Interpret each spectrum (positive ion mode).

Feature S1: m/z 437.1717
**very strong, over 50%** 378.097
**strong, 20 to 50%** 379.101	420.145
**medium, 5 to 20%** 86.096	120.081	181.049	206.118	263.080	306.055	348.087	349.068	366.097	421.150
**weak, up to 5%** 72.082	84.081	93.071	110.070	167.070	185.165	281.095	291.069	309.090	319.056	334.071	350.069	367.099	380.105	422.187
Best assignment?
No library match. Candidate ion formulas, none certain: C24H25N2O6+ 0.33. Neutral losses: NH3 to 420.145, C3H9N to 378.097. By mass alone: 86.096 C5H12N+. Eluted at 3.9 min.

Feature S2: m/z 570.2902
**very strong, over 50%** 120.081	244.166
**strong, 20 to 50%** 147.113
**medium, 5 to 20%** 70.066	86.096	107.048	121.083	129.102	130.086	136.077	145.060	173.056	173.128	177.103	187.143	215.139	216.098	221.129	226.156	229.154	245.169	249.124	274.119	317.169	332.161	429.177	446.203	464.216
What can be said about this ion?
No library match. No formula scored well. By mass alone: 86.096 C5H12N+, 70.066 C4H8N+. Eluted at 3.7 min.

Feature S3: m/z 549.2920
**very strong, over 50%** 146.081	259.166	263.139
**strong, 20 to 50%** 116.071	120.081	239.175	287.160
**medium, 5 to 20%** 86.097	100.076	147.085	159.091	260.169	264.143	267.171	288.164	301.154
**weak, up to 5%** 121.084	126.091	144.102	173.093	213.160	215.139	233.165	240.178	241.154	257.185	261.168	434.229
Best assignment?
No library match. No formula scored well. By mass alone: 116.071 C5H10NO2+, 86.097 C5H12N+. Eluted at 3.7 min.

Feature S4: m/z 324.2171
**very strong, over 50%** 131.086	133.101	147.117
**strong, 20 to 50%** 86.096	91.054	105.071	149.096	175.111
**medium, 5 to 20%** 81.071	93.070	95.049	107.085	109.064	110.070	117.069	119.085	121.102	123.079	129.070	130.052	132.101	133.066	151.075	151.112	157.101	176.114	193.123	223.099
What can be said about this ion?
Likely JA-L-Ile, CCC=CCC1C(=O)CCC1CC(=O)NC(C(=O)O)C(C)CC or a close isomer (C18H29NO4, [M+H]+). A better scan would help confirm this. Eluted at 3.8 min.
Possible structures for C18H29NO4 [M+H]+ (probability): JA-L-Ile, CCC=CCC1C(=O)CCC1CC(=O)NC(C(=O)O)C(C)CC: 38% | CCC=CCC1C(=O)CCC1CC(=O)NC(CC(C)C)C(=O)O: 13% | other: 49%

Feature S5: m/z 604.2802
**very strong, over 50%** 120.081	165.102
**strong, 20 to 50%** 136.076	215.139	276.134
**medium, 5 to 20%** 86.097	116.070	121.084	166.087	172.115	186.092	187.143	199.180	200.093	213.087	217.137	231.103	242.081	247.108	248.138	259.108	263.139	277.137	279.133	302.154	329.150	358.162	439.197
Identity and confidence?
Tentative composition C32H38N5O7+. A better scan would help confirm this. Eluted at 3.7 min.
Possible structures for C32H37N5O7 [M+H]+ (probability): NC(=O)CCC(NC(=O)C(N)Cc1ccccc1)C(=O)NC(Cc1ccc(O)cc1)C(=O)NC(Cc1ccccc1)C(=O)O (in silico): 12% | other: 88%

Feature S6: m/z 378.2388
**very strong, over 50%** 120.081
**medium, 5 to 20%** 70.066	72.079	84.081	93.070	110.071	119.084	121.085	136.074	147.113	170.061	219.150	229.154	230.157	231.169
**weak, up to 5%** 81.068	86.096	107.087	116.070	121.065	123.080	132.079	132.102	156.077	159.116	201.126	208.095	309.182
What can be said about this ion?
Assigned ions: 229.154 C11H21N2O3+, 219.150 C13H19N2O+, 120.081 C8H10N+, 70.066 C4H8N+. Likely formula C20H31N3O4 ([M+H]+, ion C20H32N3O4+). Eluted at 3.7 min.
Possible structures for C20H31N3O4 [M+H]+ (probability): Phe-Val-Ile, CCC(C)C(NC(=O)C(NC(=O)C(N)Cc1ccccc1)C(C)C)C(=O)O: 30% | Phe-Ile-Val, CCC(C)C(NC(=O)C(N)Cc1ccccc1)C(=O)NC(C(=O)O)C(C)C: 7% | Val-Phe-Ile, CCC(C)C(NC(=O)C(Cc1ccccc1)NC(=O)C(N)C(C)C)C(=O)O: 5% | Phe-Val-Leu, CC(C)CC(NC(=O)C(NC(=O)C(N)Cc1ccccc1)C(C)C)C(=O)O: 5% | Val-Phe-Leu, CC(C)CC(NC(=O)C(Cc1ccccc1)NC(=O)C(N)C(C)C)C(=O)O: 3% | other: 50%

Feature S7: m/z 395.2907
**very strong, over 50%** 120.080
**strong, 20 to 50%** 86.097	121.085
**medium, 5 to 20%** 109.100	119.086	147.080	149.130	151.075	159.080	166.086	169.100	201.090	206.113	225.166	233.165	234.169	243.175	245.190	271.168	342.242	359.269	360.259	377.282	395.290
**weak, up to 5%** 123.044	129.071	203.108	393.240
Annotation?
Tentative composition C22H39N2O4+. Eluted at 3.9 min.

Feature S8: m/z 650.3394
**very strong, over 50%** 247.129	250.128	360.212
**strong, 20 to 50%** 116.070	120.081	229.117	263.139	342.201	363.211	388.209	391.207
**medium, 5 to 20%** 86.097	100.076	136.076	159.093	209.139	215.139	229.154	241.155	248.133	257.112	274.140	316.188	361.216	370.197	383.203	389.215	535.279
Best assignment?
Main product ions: 263.139 C14H19N2O3+, 247.129 C10H19N2O5+, 229.117 C10H17N2O4+, 116.070 C5H10NO2+. Likely formula C31H47N5O10 ([M+H]+, ion C31H48N5O10+). Class: Carboxylic acids and derivatives. Eluted at 3.8 min.

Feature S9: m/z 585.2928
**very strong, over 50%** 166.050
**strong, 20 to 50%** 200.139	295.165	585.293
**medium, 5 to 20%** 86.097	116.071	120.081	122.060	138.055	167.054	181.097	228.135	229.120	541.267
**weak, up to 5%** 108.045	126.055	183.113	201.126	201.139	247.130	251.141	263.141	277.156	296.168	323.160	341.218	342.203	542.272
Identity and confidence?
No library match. No formula scored well. By mass alone: 120.081 C8H10N+, 116.071 C5H10NO2+, 86.097 C5H12N+. Eluted at 3.8 min.

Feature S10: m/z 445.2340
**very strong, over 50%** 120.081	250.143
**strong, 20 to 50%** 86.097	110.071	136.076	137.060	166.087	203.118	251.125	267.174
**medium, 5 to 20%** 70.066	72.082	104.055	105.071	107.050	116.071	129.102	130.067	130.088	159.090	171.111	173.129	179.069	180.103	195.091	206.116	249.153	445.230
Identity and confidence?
[M+H]+ of C24H32N2O6; best candidate, uncertain: JBIR-94, COc1cc(CCC(=O)NCCCCNC(=O)CCc2ccc(O)c(OC)c2)ccc1O. Class: Phenols. A better scan would help confirm this. Eluted at 3.9 min.
Possible structures for C24H32N2O6 [M+H]+ (probability): JBIR-94, COc1cc(CCC(=O)NCCCCNC(=O)CCc2ccc(O)c(OC)c2)ccc1O: 54% | other: 46%

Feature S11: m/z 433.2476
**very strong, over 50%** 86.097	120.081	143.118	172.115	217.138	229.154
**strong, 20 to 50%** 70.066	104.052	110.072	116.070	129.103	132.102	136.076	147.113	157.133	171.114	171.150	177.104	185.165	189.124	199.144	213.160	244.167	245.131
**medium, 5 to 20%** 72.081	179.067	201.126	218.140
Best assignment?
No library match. No formula scored well. By mass alone: 116.070 C5H10NO2+, 86.097 C5H12N+, 70.066 C4H8N+. Often a marker: 86.097 (leucine or isoleucine immonium), 70.066 (proline immonium); isomers are possible. Eluted at 3.7 min.

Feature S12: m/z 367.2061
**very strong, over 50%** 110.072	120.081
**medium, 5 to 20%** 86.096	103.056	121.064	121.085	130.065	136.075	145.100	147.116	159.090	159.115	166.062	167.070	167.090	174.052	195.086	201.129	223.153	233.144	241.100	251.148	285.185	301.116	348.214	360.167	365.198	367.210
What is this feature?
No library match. No formula scored well. By mass alone: 86.096 C5H12N+. Often a marker: 86.096 (leucine or isoleucine immonium); isomers are possible. Eluted at 3.9 min.

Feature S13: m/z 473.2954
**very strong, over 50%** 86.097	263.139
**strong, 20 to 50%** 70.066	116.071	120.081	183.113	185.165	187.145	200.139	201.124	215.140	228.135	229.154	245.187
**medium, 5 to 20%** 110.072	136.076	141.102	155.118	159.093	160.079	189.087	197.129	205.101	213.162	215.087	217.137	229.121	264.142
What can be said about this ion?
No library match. No formula scored well. By mass alone: 116.071 C5H10NO2+, 86.097 C5H12N+, 70.066 C4H8N+. Often a marker: 86.097 (leucine or isoleucine immonium), 70.066 (proline immonium); isomers are possible. Eluted at 3.8 min.

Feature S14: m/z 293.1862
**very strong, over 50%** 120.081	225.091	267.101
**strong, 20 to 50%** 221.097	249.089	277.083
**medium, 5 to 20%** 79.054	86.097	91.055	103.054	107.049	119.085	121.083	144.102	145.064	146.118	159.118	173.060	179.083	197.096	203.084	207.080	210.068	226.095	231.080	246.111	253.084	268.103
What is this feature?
Ion formula C16H25N2O3+; adduct and structure open. A better scan would help confirm this. Much of the strong signal is not assigned to this ion. Eluted at 3.8 min.

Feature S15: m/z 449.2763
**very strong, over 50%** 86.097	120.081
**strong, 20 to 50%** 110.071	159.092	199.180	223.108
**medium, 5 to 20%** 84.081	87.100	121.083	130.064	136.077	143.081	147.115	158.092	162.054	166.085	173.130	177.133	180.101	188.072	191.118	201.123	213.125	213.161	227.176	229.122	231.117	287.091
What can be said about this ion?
Assigned ions: 120.081 C8H10N+, 86.097 C5H12N+. Tentative composition C23H37N4O5+. Eluted at 3.8 min.
Possible structures for C23H36N4O5 [M+H]+ (probability): CC(C)CC(N)C(=O)NC(CC(C)C)C(=O)NCC(=O)NC(Cc1ccccc1)C(=O)O: 15% | CCC(C)C(N)C(=O)NC(C(=O)NCC(=O)NC(Cc1ccccc1)C(=O)O)C(C)CC: 4% | CC(C)CC(N)C(=O)NC(CC(C)C)C(=O)NC(Cc1ccccc1)C(=O)NCC(=O)O (in silico): 3% | other: 78%

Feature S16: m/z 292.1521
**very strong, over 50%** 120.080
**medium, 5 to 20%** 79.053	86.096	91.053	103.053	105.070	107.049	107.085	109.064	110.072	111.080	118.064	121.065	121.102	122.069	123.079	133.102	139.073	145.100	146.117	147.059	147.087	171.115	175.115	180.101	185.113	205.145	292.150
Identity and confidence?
Likely formula C14H23NO4 ([M+Na]+, ion C14H23NNaO4+). Class: Carboxylic acids and derivatives. Another ion of the same compound would help confirm this. Eluted at 3.8 min.

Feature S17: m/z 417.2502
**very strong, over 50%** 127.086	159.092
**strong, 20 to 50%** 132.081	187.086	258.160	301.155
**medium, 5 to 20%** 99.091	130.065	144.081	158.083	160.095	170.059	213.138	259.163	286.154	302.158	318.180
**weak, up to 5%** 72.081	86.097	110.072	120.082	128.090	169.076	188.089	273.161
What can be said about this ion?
Main product ions: 301.155 C17H21N2O3+, 159.092 C10H11N2+, 127.086 C6H11N2O+. Likely formula C22H32N4O4 ([M+H]+, ion C22H33N4O4+). Class: Polypeptides. Eluted at 3.8 min.
Possible structures for C22H32N4O4 [M+H]+ (probability): CC(C)CC(NC(=O)C(Cc1c[nH]c2ccccc12)NC(=O)C(N)C(C)C)C(=O)O: 8% | CCC(C)C(NC(=O)C(Cc1c[nH]c2ccccc12)NC(=O)C(N)C(C)C)C(=O)O: 5% | other: 87%

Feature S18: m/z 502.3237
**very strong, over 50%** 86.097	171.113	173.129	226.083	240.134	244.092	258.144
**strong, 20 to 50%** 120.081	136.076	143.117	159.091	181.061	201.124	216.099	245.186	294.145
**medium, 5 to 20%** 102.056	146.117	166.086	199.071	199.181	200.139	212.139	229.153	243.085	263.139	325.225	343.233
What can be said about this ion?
Fragment formulas: 240.134 C11H18N3O3+, 173.129 C8H17N2O2+, 171.113 C8H15N2O2+, 86.097 C5H12N+. Tentative composition C23H44N5O7+. Eluted at 3.7 min.

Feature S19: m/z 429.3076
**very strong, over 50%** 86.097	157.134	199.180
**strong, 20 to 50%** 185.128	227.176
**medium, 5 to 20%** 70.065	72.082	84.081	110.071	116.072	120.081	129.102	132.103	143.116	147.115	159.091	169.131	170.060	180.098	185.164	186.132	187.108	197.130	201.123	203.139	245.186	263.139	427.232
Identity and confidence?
Peaks explained: 199.180 C11H23N2O+, 185.128 C9H17N2O2+, 157.134 C8H17N2O+, 86.097 C5H12N+. Likely formula C21H40N4O5 ([M+H]+, ion C21H41N4O5+). Class: Polypeptides. Eluted at 3.7 min.

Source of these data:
Species: Mus musculus
MS platform: maXis
Preparation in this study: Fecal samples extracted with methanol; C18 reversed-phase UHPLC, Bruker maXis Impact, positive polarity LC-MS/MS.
Extract: methanol
Method: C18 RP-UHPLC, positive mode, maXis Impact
Material: feces
Data set: SEED Mouse Fecal
MassIVE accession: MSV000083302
